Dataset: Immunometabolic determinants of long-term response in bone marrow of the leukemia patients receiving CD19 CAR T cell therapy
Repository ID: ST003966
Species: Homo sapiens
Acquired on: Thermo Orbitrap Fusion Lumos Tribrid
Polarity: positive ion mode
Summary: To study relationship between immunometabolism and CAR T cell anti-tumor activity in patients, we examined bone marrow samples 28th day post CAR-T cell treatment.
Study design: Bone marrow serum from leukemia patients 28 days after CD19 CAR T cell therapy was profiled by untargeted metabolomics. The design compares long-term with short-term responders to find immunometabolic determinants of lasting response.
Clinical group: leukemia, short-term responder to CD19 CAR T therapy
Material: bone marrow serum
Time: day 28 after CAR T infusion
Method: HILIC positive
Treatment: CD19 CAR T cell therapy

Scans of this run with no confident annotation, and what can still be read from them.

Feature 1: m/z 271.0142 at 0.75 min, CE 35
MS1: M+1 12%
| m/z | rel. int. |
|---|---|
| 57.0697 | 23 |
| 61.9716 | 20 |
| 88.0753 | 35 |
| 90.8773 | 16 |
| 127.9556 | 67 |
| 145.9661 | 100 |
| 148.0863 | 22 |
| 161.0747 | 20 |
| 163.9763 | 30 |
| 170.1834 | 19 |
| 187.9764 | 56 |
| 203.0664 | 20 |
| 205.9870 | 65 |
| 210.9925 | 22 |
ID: Reads as inorganic or metal-containing ion. Estimated probability 0.80.

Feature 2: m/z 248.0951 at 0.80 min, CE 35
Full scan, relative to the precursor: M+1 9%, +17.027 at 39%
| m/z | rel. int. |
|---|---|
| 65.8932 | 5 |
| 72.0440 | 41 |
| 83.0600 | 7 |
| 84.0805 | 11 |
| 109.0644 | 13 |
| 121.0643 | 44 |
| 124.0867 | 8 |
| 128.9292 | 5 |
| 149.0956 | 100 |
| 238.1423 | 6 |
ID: Ranked ion formulas (unconfirmed): C10H18NO4S+ 0.56. Under C10H18NO4S+: main product ions: 149.0956 C10H13O+, 121.0643 C8H9O+, 109.0644 C7H9O+, 84.0805 C5H10N+, 72.0440 C3H6NO+.

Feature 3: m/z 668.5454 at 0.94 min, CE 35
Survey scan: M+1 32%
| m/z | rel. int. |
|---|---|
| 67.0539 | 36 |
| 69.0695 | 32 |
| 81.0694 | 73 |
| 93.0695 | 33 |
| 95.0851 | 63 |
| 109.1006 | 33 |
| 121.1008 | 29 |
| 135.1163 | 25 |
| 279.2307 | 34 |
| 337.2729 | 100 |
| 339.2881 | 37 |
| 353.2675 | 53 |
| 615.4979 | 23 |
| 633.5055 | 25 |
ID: Tentative composition C39H74NO7+.
Peaks: m/z 67.0539 C5H7+; m/z 69.0695 C5H9+; m/z 81.0694 C6H9+; m/z 93.0695 C7H9+; m/z 95.0851 C7H11+; m/z 109.1006 C8H13+; m/z 121.1008 C9H13+; m/z 135.1163 C10H15+; m/z 279.2307 C18H31O2+; m/z 337.2729 C21H37O3+; m/z 339.2881 C21H39O3+; m/z 353.2675 C21H37O4+; m/z 615.4979 C39H67O5+ (2 H2O + NH3 lost); m/z 633.5055 C39H69O6+ (H2O + NH3 lost)

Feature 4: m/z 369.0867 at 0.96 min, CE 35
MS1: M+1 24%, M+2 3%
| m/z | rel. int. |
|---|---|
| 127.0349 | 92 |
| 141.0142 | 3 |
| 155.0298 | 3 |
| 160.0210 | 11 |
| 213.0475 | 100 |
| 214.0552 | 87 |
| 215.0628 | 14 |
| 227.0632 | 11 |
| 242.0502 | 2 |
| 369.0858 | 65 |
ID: Ranked ion formulas (unconfirmed): C14H17N4O6S+ 0.56. If right, neutral C14H16N4O6S, [M+H]+. Under C14H17N4O6S+: assigned ions: 227.0632 C13H11N2S+, 215.0628 C12H11N2S+, 213.0475 C12H9N2S+, 160.0210 C9H6NS+.

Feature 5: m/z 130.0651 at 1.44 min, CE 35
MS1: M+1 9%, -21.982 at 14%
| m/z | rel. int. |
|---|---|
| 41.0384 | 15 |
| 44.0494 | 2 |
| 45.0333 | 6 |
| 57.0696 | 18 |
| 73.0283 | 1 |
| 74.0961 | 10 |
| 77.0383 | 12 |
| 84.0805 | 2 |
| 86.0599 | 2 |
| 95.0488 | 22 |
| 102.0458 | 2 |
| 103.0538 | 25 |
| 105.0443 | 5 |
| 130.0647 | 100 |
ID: The ion is C9H8N+.

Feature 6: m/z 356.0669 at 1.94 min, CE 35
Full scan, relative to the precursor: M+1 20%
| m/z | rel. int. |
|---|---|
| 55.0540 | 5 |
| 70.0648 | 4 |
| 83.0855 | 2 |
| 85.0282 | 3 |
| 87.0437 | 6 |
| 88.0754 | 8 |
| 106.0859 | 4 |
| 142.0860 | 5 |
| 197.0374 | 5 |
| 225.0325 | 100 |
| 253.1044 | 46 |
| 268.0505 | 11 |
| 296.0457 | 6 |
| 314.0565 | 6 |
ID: Fragments with one fitting formula: 88.0754 C4H10NO+, 87.0437 C4H7O2+.

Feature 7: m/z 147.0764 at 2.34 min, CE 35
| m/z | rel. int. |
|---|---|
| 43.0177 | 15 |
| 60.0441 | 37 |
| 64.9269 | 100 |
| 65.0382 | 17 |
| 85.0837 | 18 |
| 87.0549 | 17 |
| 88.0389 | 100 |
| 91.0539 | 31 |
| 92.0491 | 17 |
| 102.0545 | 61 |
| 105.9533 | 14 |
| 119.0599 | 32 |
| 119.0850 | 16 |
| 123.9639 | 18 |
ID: Likely formula C5H10N2O3 ([M+H]+, ion C5H11N2O3+). The spectrum may be mixed.

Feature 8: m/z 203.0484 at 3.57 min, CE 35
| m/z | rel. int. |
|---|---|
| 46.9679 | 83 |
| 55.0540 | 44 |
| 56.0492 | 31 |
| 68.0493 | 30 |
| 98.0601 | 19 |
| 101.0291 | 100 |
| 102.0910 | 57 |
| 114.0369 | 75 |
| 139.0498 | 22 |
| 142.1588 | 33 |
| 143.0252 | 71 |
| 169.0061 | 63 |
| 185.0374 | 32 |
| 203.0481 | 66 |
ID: Likely formula C7H10N2O3S ([M+H]+, ion C7H11N2O3S+). Estimated probability 0.76.
Peaks: m/z 55.0540 C4H7+ (C3H4N2O3S lost); m/z 56.0492 C3H6N+ (C4H5NO3S lost); m/z 68.0493 C4H6N+ (C3H5NO3S lost); m/z 98.0601 C5H8NO+ (C2H3NO2S lost); m/z 114.0369 C5H8NS+ (C2H3NO3 lost); m/z 139.0498 C6H7N2O2+ (CH4OS lost); m/z 169.0061 C6H5N2O2S+ (CH6O lost); m/z 185.0374 C7H9N2O2S+ (H2O lost); m/z 203.0481 C7H11N2O3S+ precursor
